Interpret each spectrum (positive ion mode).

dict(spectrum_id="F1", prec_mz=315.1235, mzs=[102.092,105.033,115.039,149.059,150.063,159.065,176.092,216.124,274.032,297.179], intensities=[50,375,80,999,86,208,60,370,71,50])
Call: Tentatively Diethylene glycol dibenzoate, O=C(OCCOCCOC(=O)c1ccccc1)c1ccccc1 (C18H18O5, [M+H]+). Observed at 91 s.
Fragment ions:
  159.065 C7H11O4+ (loss of C11H8O)
  149.059 C9H9O2+ (loss of C9H10O3)
  115.039 C5H7O3+
  105.033 C7H5O+
Structure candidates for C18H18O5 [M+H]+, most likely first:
  Diethylene glycol dibenzoate, O=C(OCCOCCOC(=O)c1ccccc1)c1ccccc1 (63%)
  something else (37%)

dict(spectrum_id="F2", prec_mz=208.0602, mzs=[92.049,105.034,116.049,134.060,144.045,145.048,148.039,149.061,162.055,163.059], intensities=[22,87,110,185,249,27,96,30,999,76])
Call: Likely formula C10H9NO4 ([M+H]+, ion C10H10NO4+). Class: Indoles and derivatives. This scan alone may not settle the call. Observed at 92 s.
Fragment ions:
  162.055 C9H8NO2+ (loss of CH2O2)
  148.039 C8H6NO2+ (loss of C2H4O2)
  144.045 C9H6NO+ (loss of CH2O2 + H2O)
  134.060 C8H8NO+ (loss of C2H2O3)
  116.049 C8H6N+ (loss of C2H4O4)
  105.034 C7H5O+ (loss of C3H5NO3)
Structure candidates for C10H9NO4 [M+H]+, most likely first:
  2-(7-hydroxy-2-oxo-1,3-dihydroindol-3-yl)acetic acid, O=C(O)CC1C(=O)Nc2c(O)cccc21 (12%)
  2-(6-hydroxy-2-oxo-1,3-dihydroindol-3-yl)acetic acid, O=C(O)CC1C(=O)Nc2cc(O)ccc21 (4%)
  2-(5-hydroxy-2-oxo-1,3-dihydroindol-3-yl)acetic acid, O=C(O)CC1C(=O)Nc2ccc(O)cc21 (in silico) (3%)
  something else (81%)

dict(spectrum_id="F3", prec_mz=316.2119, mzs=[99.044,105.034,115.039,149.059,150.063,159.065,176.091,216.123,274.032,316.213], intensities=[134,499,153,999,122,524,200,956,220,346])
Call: [M+H]+ of C16H29NO5; a weak lead is COC(=O)CCC(=O)OCCN1C(C)(C)CC(O)CC1(C)C or something close to it. Observed at 96 s.
Fragment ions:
  316.213 C16H30NO5+ precursor
  216.123 C10H18NO4+ (loss of C6H12O)
  176.091 C7H14NO4+ (loss of C9H16O)
  159.065 C7H11O4+ (loss of C9H19NO)
  149.059 C9H9O2+ (loss of C7H21NO3)
  115.039 C5H7O3+
  105.034 C7H5O+
  99.044 C5H7O2+
Structure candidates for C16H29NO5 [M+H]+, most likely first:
  COC(=O)CCC(=O)OCCN1C(C)(C)CC(O)CC1(C)C (41%)
  C=C(CC(=O)OC)OOCCN1C(C)(C)CC(O)CC1(C)C (7%)
  COC(=O)CCC(=O)OCCN1C(C)(C)CCC(O)C1(C)C (5%)
  something else (47%)

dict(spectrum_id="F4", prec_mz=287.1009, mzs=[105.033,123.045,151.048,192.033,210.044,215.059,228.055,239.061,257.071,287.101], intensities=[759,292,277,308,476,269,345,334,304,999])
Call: Likely Phenylacetylglutamine, NC(=O)CCC(NC(=O)Cc1ccccc1)C(=O)O (C13H16N2O4, [M+Na]+). Class: Carboxylic acids and derivatives. This scan alone may not settle the call. Observed at 99 s.
Fragment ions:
  287.101 C13H16N2NaO4+ precursor
  151.048 C5H8N2NaO2+ (loss of C8H8O2)
  123.045 C7H7O2+ (loss of C6H9N2NaO2)
Structure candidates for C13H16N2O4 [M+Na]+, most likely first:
  Phenylacetylglutamine, NC(=O)CCC(NC(=O)Cc1ccccc1)C(=O)O (87%)
  something else (13%)

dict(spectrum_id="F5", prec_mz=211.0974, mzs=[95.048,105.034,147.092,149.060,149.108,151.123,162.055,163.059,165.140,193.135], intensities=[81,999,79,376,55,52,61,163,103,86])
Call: Likely formula C11H14O4 ([M+H]+, ion C11H15O4+). This scan alone may not settle the call. Observed at 104 s.
Fragment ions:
  149.060 C9H9O2+ (loss of C2H6O2)
  105.034 C7H5O+ (loss of C4H10O3)
  95.048 C6H7O+ (loss of C5H8O3)
Structure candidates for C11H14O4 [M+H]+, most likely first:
  2-(2-Hydroxyethoxy)ethyl benzoate, O=C(OCCOCCO)c1ccccc1 (16%)
  2-(1-hydroxyethoxy)ethyl benzoate, CC(O)OCCOC(=O)c1ccccc1 (4%)
  2,2-dimethoxyethyl benzoate, COC(COC(=O)c1ccccc1)OC (4%)
  something else (76%)

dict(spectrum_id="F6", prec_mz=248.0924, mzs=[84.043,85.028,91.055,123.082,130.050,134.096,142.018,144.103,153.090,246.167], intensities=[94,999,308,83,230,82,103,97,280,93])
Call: Best ion formula, uncertain: C13H14NO4+. Observed at 108 s.
Fragment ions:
  134.096 C9H12N+ (loss of C4H2O4)
  130.050 C5H8NO3+ (loss of C8H6O)
  123.082 C8H11O+ (loss of C5H3NO3)
  91.055 C7H7+ (loss of C6H7NO4)
  85.028 C4H5O2+ (loss of C9H9NO2)
  84.043 C4H6NO+ (loss of C9H8O3)

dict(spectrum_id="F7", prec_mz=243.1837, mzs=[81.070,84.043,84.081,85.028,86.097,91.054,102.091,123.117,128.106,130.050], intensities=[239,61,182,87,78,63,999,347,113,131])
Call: Fragments with one fitting formula: 86.097 C5H12N+, 84.081 C5H10N+. Commonly read as 84.081 (lysine or pipecolate immonium), though other structures fit. Observed at 110 s.

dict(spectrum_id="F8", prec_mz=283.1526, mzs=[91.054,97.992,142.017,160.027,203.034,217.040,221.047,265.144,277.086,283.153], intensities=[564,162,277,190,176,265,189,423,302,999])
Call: Precursor loses H2O to 265.144. Observed at 111 s.

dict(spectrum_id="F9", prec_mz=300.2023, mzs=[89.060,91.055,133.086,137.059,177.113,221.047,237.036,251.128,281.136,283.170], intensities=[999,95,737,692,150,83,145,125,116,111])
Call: Likely Hexaethylene glycol, OCCOCCOCCOCCOCCOCCO (C12H26O7, [M+NH4]+). Class: Organooxygen compounds. This scan alone may not settle the call. Observed at 114 s.
Fragment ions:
  137.059 C8H9O2+ (loss of C4H21NO5)
  133.086 C6H13O3+ (loss of C6H17NO4)
  91.055 C7H7+
  89.060 C4H9O2+
Structure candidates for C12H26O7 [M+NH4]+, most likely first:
  Hexaethylene glycol, OCCOCCOCCOCCOCCOCCO (82%)
  something else (18%)

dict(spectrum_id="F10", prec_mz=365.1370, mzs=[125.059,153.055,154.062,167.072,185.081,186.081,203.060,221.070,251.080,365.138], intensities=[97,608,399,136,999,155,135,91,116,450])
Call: [M+Na]+ of C20H22O5; a weak lead is Di(propylene glycol) dibenzoate, CC(COCC(C)OC(=O)c1ccccc1)OC(=O)c1ccccc1 or something close to it. This ion alone may not settle the call. Observed at 124 s.
Fragment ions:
  365.138 C20H22NaO5+ precursor
  185.081 C9H13O4+ (loss of C11H9NaO)
  167.072 C9H11O3+ (loss of C11H11NaO2)
  153.055 C8H9O3+

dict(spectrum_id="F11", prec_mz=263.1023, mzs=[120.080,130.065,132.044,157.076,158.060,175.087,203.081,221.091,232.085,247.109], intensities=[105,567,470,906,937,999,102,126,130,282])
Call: Likely formula C13H14N2O4 ([M+H]+, ion C13H15N2O4+). This scan alone may not settle the call. Observed at 130 s.
Fragment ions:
  221.091 C11H13N2O3+ (loss of C2H2O)
  203.081 C11H11N2O2+ (loss of C2H4O2)
  175.087 C10H11N2O+ (loss of C3H4O3)
  158.060 C10H8NO+ (loss of C3H7NO3)
  157.076 C10H9N2+ (loss of C3H6O4)
  132.044 C8H6NO+ (loss of C5H9NO3)
  130.065 C9H8N+ (loss of C4H7NO4)
  120.080 C8H10N+ (loss of C5H5NO4)
Structure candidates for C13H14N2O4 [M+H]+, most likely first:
  2-acetamido-3-(2-oxo-1,3-dihydroindol-3-yl)propanoic acid, CC(=O)NC(CC1C(=O)Nc2ccccc21)C(=O)O (30%)
  CC(=O)N1C(C(=O)O)CC2(O)c3ccccc3NC12 (13%)
  something else (57%)

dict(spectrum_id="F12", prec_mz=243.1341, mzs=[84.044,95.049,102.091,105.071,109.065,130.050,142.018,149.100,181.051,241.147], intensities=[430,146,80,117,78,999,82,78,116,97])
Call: Likely formula C11H18N2O4 ([M+H]+, ion C11H19N2O4+). Class: Carboxylic acids and derivatives. Observed at 132 s.
Fragment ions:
  130.050 C5H8NO3+ (loss of C6H11NO)
  109.065 C7H9O+ (loss of C4H10N2O3)
  105.071 C8H9+ (loss of C3H10N2O4)
  102.091 C5H12NO+ (loss of C6H7NO3)
  95.049 C6H7O+ (loss of C5H12N2O3)
  84.044 C4H6NO+ (loss of C7H13NO3)

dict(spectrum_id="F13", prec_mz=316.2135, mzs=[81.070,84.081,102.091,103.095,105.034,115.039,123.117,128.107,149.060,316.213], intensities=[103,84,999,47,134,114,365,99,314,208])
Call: Likely formula C16H29NO5 ([M+H]+, ion C16H30NO5+). Class: Fatty Acyls. Observed at 138 s.
Fragment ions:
  316.213 C16H30NO5+ precursor
  149.060 C9H9O2+ (loss of C7H21NO3)
  128.107 C7H14NO+ (loss of C9H16O4)
  123.117 C9H15+ (loss of C7H15NO5)
  115.039 C5H7O3+
  105.034 C7H5O+
  102.091 C5H12NO+
  84.081 C5H10N+
  81.070 C6H9+
Structure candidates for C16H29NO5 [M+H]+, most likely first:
  COC(=O)CCC(=O)OCCN1C(C)(C)CC(O)CC1(C)C (21%)
  COC(=O)CCC(=O)OC1CC(C)(C)N(CCO)C(C)(C)C1 (in silico) (6%)
  something else (73%)

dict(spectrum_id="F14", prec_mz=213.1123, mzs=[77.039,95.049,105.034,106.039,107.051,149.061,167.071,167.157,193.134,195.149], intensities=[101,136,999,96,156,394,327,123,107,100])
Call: Likely formula C11H16O4 ([M+H]+, ion C11H17O4+). Observed at 145 s.
Fragment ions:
  167.071 C9H11O3+ (loss of C2H6O)
  149.061 C9H9O2+ (loss of C2H8O2)
  107.051 C7H7O+ (loss of C4H10O3)
  105.034 C7H5O+ (loss of C4H12O3)
  95.049 C6H7O+ (loss of C5H10O3)
  77.039 C6H5+ (loss of C5H12O4)
Structure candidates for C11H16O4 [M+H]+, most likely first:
  4-(3-hydroxypropyl)-2,6-dimethoxyphenol, COc1cc(CCCO)cc(OC)c1O (10%)
  2-[2-hydroxyethoxy(phenyl)methoxy]ethanol, OCCOC(OCCO)c1ccccc1 (4%)
  something else (86%)

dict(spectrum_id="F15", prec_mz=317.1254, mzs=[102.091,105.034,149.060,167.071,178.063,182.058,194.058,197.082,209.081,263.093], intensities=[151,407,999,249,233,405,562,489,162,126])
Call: Best ion formula, uncertain: C14H21O8+. The call may need more than this one scan. Observed at 147 s.
Fragment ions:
  263.093 C14H15O5+ (loss of 3 H2O)
  209.081 C11H13O4+ (loss of C3H8O4)
  197.082 C10H13O4+ (loss of C4H8O4)
  167.071 C9H11O3+ (loss of C5H10O5)
  149.060 C9H9O2+ (loss of C5H12O6)
  105.034 C7H5O+

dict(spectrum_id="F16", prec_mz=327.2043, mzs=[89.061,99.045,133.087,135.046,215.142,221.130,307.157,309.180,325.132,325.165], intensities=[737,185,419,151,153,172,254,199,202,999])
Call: Ion formula C14H31O8+; adduct and structure open. This scan alone may not settle the call. Much of the strong signal is not assigned to this ion. Observed at 155 s.

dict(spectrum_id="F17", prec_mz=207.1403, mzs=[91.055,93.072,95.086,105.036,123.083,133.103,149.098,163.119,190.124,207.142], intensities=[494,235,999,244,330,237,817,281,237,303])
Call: Best ion formula, uncertain: C13H19O2+. This scan alone may not settle the call. Observed at 163 s.
Fragment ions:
  149.098 C10H13O+ (loss of C3H6O)
  133.103 C10H13+ (loss of C3H6O2)
  95.086 C7H11+ (loss of C6H8O2)
  93.072 C7H9+ (loss of C6H10O2)
  91.055 C7H7+ (loss of C6H12O2)

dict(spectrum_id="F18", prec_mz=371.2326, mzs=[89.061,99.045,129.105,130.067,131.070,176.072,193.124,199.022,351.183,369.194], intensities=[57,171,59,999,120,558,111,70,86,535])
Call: Best ion formula, uncertain: C16H35O9+. This scan alone may not settle the call. Much of the strong signal is not assigned to this ion. Observed at 171 s.

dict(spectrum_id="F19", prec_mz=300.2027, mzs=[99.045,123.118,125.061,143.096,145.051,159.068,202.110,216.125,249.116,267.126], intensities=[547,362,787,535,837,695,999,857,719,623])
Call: Fragments with one fitting formula: 125.061 C7H9O2+, 123.118 C9H15+. Observed at 171 s.

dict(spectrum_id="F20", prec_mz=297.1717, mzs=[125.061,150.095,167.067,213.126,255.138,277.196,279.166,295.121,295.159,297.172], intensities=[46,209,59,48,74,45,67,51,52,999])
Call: No annotation. Observed at 175 s.

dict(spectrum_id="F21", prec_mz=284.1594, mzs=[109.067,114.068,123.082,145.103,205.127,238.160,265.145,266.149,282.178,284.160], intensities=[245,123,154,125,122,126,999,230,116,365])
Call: Fragments with one fitting formula: 109.067 C7H9O+. Tentative formulas, best first: C13H22N3O4+ (58% of fragment height). Observed at 175 s.

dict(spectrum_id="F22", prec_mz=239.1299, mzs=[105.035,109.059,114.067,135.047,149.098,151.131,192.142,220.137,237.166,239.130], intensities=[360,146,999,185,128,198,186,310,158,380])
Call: Best ion formula, uncertain: C13H19O4+. This scan alone may not settle the call. Observed at 176 s.

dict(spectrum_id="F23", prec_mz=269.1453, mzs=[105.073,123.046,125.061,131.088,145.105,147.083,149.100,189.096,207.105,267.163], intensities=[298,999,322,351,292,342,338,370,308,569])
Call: Not annotated. Observed at 193 s.

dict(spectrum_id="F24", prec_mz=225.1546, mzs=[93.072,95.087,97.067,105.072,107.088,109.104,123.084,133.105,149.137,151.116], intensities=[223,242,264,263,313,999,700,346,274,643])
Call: No annotation. Observed at 201 s.

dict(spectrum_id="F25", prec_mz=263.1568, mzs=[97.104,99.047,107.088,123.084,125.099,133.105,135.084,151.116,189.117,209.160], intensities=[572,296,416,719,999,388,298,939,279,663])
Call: No confident match or formula. Observed at 205 s.

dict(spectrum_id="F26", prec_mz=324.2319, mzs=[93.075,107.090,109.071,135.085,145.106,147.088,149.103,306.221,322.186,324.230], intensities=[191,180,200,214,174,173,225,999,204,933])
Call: Precursor loses H2O to 306.221. Tentative formulas, best first: C17H30N3O3+ (35% of fragment height). Observed at 257 s.

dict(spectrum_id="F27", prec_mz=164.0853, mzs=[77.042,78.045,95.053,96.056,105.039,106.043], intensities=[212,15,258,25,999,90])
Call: Tentative formulas, best first: C5H14N3OS+ (75% of fragment height). Observed at 270 s.

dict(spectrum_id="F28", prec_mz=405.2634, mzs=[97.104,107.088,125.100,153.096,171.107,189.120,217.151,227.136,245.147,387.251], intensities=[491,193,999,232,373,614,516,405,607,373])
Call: Best ion formula, uncertain: C24H37O5+. This scan alone may not settle the call. Much of the strong signal is not assigned to this ion. Observed at 279 s.

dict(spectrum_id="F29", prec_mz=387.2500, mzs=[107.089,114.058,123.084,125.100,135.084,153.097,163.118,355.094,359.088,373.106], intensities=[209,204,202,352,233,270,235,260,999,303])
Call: No annotation. Observed at 282 s.

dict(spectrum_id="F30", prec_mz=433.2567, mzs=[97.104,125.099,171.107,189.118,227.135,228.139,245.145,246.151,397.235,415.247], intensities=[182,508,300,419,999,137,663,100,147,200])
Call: Precursor loses H2O to 415.247, 2 H2O to 397.235. Observed at 288 s.

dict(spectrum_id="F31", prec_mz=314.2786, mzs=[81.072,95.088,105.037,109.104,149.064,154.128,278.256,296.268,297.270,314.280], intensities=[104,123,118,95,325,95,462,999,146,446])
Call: Precursor loses H2O to 296.268, 2 H2O to 278.256. Fragments with one fitting formula: 81.072 C6H9+. Observed at 292 s.

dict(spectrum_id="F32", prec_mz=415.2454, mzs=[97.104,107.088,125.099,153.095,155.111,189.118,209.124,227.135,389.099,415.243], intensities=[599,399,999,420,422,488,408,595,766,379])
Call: Unassigned. Observed at 292 s.

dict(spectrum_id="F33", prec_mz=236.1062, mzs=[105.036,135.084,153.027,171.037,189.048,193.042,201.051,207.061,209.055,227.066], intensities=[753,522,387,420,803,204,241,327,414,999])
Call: No confident match or formula. Observed at 292 s.

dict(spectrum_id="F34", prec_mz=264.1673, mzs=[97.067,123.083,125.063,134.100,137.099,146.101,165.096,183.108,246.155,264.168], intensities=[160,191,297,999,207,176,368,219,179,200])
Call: Precursor loses H2O to 246.155. Observed at 293 s.

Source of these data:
Organism or sample type: Homo sapiens
Acquired on: impact
This injection: material: Stool; method: C18 RP-UHPLC, positive mode, Bruker Maxis Impact
Data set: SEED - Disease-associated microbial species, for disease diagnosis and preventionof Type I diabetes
